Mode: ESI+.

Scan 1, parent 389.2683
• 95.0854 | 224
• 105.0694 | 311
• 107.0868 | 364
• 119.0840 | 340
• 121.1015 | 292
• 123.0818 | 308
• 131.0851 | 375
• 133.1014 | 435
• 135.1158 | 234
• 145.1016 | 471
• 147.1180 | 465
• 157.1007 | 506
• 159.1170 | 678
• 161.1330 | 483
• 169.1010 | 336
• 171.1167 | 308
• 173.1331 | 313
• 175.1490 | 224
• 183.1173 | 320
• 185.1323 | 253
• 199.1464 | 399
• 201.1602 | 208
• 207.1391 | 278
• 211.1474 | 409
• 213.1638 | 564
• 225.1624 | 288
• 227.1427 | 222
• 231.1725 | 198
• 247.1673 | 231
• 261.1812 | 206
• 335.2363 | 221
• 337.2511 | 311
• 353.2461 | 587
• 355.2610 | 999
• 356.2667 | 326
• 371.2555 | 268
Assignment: Losses from the precursor: 2 H2O to 353.2461, 3 H2O to 335.2363. Fragments: 353.2461 C24H33O2+, 159.1170 C12H15+. Composition C24H37O4+; not identified further. Likely class: Steroids and steroid derivatives. Estimated probability 1.00. RT = 2.3 min

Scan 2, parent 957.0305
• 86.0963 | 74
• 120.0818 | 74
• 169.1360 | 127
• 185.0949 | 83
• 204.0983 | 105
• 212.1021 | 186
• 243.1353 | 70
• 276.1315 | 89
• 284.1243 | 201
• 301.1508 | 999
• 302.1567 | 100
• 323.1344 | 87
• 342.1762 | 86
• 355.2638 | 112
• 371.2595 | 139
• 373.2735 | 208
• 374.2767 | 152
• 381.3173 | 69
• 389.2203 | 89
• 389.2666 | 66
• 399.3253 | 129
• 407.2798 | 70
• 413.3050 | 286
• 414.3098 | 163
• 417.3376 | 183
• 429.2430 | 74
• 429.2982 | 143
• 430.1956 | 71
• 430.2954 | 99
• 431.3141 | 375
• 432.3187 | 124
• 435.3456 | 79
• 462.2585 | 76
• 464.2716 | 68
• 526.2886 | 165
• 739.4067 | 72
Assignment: Small ions: 169.1360 C9H17N2O+, 86.0963 C5H12N+. RT = 2.3 min

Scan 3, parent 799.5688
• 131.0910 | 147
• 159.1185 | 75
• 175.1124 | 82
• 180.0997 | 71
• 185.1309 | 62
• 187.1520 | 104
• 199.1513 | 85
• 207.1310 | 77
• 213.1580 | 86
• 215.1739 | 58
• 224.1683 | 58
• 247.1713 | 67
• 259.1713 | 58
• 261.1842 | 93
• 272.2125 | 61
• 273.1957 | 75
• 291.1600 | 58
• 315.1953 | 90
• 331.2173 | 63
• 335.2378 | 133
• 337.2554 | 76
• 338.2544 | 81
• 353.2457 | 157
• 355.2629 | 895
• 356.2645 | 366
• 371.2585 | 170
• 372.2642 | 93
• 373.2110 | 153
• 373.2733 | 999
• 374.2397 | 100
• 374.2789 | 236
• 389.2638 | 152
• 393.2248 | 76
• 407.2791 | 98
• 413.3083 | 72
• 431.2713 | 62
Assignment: Best ion formula, uncertain: C48H79O9+. This ion alone may not settle the call. Estimated probability 0.84. RT = 2.4 min

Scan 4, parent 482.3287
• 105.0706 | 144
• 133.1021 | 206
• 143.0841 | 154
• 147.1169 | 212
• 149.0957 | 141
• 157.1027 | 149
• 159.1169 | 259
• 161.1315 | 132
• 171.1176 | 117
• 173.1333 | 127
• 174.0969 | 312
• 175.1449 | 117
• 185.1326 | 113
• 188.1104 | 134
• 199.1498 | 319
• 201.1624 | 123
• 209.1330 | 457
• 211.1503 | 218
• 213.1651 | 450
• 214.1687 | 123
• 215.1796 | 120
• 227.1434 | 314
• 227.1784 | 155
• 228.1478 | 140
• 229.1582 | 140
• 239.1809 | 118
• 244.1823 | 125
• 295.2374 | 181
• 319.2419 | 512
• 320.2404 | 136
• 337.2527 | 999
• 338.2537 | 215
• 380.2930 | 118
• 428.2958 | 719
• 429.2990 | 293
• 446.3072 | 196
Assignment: Losses from the precursor: 2 H2O to 446.3072, 3 H2O to 428.2958. [M+H]+ of C27H47NO4S; best candidate, uncertain: CSCCNC(=O)CCC(C)C1CCC2C3C(O)CC4CC(O)CCC4(C)C3CC(O)C12C. Likely class: Steroids and steroid derivatives. Estimated probability 0.50. RT = 2.7 min.
Candidates for C27H47NO4S [M+H]+, with the chance of each: CSCCNC(=O)CCC(C)C1CCC2C3C(O)CC4CC(O)CCC4(C)C3CC(O)C12C: 50%; CSCCNC(=O)CCC(C)C1CCC2C3C(O)C(O)C4CC(O)CCC4(C)C3CCC12C: 9%; something else: 41%

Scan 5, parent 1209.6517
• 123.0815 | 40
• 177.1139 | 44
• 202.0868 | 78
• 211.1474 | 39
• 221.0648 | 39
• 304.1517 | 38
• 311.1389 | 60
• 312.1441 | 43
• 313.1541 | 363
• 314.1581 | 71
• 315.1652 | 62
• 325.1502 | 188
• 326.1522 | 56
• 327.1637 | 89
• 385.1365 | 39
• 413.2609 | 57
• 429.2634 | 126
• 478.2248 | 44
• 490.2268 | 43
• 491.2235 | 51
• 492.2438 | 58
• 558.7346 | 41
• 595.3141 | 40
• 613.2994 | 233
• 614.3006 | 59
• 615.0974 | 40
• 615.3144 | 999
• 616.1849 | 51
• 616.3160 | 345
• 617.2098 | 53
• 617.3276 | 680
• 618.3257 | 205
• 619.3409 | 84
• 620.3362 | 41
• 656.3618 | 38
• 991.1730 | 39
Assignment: Best ion formula, uncertain: C66H88N8NaO12+. The selected precursor is its M+2 isotope peak. RT = 2.8 min

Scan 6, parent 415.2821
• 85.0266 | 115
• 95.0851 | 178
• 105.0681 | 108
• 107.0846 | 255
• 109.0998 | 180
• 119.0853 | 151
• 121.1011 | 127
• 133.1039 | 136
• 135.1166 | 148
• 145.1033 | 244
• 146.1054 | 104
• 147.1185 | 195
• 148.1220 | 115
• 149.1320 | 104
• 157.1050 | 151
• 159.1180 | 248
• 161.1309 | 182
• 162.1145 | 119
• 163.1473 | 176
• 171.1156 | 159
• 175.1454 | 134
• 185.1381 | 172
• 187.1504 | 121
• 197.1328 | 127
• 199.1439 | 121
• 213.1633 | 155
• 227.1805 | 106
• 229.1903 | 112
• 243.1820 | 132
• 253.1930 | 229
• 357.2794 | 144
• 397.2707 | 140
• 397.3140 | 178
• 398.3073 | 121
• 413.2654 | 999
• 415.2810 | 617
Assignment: Losses from the precursor: H2O to 397.2707. Fragment formulas: 397.2707 C24H38NaO3+, 159.1180 C12H15+, 147.1185 C11H15+, 145.1033 C11H13+, 121.1011 C9H13+, 119.0853 C9H11+. Best ion formula, uncertain: C24H40NaO4+. Estimated probability 0.52. RT = 2.9 min

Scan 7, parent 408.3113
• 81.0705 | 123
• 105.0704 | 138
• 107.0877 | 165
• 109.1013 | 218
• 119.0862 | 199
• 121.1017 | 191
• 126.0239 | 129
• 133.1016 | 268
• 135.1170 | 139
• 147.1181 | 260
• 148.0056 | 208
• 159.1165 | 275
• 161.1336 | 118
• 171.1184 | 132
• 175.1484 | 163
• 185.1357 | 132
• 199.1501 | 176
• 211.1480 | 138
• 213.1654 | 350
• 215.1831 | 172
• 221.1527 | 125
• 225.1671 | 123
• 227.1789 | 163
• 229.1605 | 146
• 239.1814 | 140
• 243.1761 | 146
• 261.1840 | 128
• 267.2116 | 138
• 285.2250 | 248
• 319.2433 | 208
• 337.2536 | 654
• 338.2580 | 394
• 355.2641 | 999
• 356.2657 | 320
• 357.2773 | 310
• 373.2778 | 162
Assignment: Losses from the precursor: H2O + NH3 to 373.2778. Fragments: 355.2641 C24H35O2+, 337.2536 C24H33O+, 213.1654 C16H21+, 159.1165 C12H15+. [M+NH4]+ of C24H38O4; a weak lead is 7alpha-hydroxy-3-oxo-5beta-cholan-24-oate, CC(CCC(=O)O)C1CCC2C3C(O)CC4CC(=O)CCC4(C)C3CCC12C or something close to it. Likely class: Steroids and steroid derivatives. Estimated probability 0.66. RT = 3.3 min.
Candidates for C24H38O4 [M+NH4]+, with the chance of each: 7alpha-hydroxy-3-oxo-5beta-cholan-24-oate, CC(CCC(=O)O)C1CCC2C3C(O)CC4CC(=O)CCC4(C)C3CCC12C: 40%; 12alpha-hydroxy-3-oxo-5beta-cholan-24-oate, CC(CCC(=O)O)C1CCC2C3CCC4CC(=O)CCC4(C)C3CC(O)C12C: 24%; 3beta-Hydroxy-11-oxo-5beta-cholan-24-oic Acid, CC(CCC(=O)O)C1CCC2C3CCC4CC(O)CCC4(C)C3C(=O)CC12C: 6%; CC(CCC(=O)O)C1CCC2C3CC(=O)C4CC(O)CCC4(C)C3CCC12C: 5%; something else: 25%

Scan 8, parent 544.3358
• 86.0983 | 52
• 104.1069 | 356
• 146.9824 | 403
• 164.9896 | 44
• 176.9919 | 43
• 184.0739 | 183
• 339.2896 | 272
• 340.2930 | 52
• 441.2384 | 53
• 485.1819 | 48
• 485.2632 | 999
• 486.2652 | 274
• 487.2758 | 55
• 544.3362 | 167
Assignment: Losses from the precursor: C3H9N to 485.2632. Likely formula C26H52NO7P ([M+Na]+, ion C26H52NNaO7P+). Likely class: Glycerophospholipids. Estimated probability 0.90. RT = 3.8 min

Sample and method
Organism or sample type: Mus musculus
Mass spectrometer: impact
Study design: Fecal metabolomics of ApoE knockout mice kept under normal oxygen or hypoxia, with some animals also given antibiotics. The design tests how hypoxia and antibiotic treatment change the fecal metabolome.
Material: feces
Genotype: ApoE knockout
Project: ApoE-Knockout Mice Hypoxia Antibiotics
